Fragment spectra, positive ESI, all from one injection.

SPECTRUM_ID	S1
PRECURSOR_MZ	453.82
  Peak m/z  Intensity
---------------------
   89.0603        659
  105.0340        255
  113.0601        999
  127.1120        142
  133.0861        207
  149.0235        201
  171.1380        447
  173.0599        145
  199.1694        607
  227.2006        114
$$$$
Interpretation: By mass alone: 127.1120 C8H15O+, 113.0601 C6H9O2+, 89.0603 C4H9O2+. Often a marker: 89.0603 (polyethylene glycol unit); isomers are possible. Retention time: 19.3 min.

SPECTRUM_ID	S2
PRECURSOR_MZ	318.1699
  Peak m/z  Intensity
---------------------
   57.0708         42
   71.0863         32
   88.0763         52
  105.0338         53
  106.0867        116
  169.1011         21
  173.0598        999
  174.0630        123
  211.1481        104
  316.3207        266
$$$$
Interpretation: By mass alone: 106.0867 C4H12NO2+, 88.0763 C4H10NO+. Retention time: 19.3 min.

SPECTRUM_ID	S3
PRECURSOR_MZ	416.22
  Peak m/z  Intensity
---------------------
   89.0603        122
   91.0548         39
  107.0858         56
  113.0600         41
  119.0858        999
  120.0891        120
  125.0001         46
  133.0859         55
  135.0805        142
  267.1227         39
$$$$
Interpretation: By mass alone: 119.0858 C9H11+, 107.0858 C8H11+, 89.0603 C4H9O2+. Retention time: 19.3 min.

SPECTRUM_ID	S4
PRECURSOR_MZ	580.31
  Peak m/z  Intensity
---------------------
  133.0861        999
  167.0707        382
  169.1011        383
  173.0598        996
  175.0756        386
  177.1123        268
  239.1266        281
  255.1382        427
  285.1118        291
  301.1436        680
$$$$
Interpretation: Unassigned. Retention time: 19.3 min.

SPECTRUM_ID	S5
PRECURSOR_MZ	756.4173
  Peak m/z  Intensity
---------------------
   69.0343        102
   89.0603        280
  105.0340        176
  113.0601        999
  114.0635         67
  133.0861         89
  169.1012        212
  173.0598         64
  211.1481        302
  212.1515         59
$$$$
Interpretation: By mass alone: 113.0601 C6H9O2+, 89.0603 C4H9O2+, 69.0343 C4H5O+. Often a marker: 89.0603 (polyethylene glycol unit); isomers are possible. Retention time: 19.4 min.

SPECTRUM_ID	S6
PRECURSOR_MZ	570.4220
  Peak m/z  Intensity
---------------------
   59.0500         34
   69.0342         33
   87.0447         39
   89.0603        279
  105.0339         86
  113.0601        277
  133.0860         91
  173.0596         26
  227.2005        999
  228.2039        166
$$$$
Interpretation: By mass alone: 113.0601 C6H9O2+, 89.0603 C4H9O2+. Often a marker: 89.0603 (polyethylene glycol unit); isomers are possible. Retention time: 19.4 min.

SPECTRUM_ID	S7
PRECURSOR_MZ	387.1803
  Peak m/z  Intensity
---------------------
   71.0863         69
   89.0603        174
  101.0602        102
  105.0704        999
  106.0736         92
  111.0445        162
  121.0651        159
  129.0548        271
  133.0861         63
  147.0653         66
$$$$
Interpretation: By mass alone: 121.0651 C8H9O+, 111.0445 C6H7O2+, 105.0704 C8H9+, 101.0602 C5H9O2+, 89.0603 C4H9O2+, 71.0863 C5H11+. Often a marker: 89.0603 (polyethylene glycol unit); isomers are possible. Retention time: 19.4 min.

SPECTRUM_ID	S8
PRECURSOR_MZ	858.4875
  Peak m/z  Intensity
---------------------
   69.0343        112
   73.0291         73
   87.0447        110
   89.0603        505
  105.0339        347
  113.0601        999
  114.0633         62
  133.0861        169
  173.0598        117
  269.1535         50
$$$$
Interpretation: By mass alone: 113.0601 C6H9O2+, 89.0603 C4H9O2+, 87.0447 C4H7O2+, 73.0291 C3H5O2+, 69.0343 C4H5O+. Often a marker: 89.0603 (polyethylene glycol unit); isomers are possible. Retention time: 19.4 min.

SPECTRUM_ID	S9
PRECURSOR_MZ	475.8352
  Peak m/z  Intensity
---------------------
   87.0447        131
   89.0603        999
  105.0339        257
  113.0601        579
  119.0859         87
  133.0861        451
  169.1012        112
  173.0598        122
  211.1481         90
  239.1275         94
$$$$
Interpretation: By mass alone: 119.0859 C9H11+, 113.0601 C6H9O2+, 89.0603 C4H9O2+, 87.0447 C4H7O2+. Often a marker: 89.0603 (polyethylene glycol unit); isomers are possible. Retention time: 19.4 min.

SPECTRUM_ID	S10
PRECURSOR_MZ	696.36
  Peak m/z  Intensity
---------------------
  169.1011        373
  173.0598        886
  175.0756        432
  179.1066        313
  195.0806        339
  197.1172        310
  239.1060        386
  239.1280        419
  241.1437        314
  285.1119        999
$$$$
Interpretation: Not annotated. Retention time: 19.4 min.

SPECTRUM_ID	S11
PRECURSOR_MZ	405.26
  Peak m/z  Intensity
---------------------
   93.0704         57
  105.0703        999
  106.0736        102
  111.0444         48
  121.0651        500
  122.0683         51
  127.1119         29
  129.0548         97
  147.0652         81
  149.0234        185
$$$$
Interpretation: By mass alone: 121.0651 C8H9O+, 105.0703 C8H9+, 93.0704 C7H9+. Retention time: 19.4 min.

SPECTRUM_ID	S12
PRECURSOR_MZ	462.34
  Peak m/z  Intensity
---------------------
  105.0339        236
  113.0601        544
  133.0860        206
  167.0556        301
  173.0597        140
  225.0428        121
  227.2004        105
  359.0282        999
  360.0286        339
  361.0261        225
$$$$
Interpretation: Likely siloxane background ion. Retention time: 19.5 min.

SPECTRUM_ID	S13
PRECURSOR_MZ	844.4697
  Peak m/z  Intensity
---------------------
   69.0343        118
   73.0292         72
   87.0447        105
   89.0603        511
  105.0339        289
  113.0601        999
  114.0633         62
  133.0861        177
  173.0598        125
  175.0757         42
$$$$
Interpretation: By mass alone: 113.0601 C6H9O2+, 89.0603 C4H9O2+, 87.0447 C4H7O2+, 73.0292 C3H5O2+, 69.0343 C4H5O+. Often a marker: 89.0603 (polyethylene glycol unit); isomers are possible. Retention time: 19.5 min.

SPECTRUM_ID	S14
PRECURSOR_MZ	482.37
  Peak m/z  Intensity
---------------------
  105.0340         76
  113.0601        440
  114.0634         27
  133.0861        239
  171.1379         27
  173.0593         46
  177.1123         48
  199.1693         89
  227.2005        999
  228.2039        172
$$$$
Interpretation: By mass alone: 113.0601 C6H9O2+. Retention time: 19.5 min.

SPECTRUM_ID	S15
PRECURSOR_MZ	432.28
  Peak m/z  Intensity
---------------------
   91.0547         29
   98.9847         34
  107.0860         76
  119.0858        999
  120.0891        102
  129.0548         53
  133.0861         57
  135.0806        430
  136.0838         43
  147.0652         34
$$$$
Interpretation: By mass alone: 119.0858 C9H11+, 107.0860 C8H11+. Retention time: 19.5 min.

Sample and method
Species: Theonella swinhoei
Instrument: Q Exactive
Preparation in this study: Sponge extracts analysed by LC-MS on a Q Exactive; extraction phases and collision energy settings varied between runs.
Project: Theonella swinhoei (white chemotype)
